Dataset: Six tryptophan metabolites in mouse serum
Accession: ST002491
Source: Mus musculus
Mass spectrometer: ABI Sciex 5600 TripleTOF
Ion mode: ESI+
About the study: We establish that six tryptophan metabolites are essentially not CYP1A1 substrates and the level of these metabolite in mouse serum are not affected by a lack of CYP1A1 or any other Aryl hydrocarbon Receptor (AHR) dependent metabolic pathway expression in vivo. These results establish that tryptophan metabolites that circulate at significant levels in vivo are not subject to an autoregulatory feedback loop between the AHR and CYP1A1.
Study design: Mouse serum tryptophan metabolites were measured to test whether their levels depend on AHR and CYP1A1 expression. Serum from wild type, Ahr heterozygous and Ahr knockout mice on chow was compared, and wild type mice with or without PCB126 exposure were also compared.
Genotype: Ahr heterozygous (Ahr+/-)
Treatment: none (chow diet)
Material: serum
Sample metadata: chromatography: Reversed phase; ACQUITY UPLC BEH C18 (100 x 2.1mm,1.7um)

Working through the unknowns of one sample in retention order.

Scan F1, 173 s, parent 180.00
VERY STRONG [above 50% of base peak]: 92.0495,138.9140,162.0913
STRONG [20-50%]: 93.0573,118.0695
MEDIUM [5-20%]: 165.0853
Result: Likely inorganic or metal-containing ion. A better scan would help confirm this. Confidence 0.78.

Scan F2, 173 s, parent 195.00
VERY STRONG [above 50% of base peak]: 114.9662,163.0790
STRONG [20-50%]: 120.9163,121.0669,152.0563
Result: Likely inorganic or metal-containing ion. A better scan would help confirm this. Confidence 0.78.

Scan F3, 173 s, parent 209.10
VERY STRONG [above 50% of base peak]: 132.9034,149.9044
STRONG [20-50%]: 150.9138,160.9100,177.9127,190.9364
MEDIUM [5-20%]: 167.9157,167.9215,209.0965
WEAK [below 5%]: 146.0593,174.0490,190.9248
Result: Likely inorganic or metal-containing ion. Confidence 0.80.
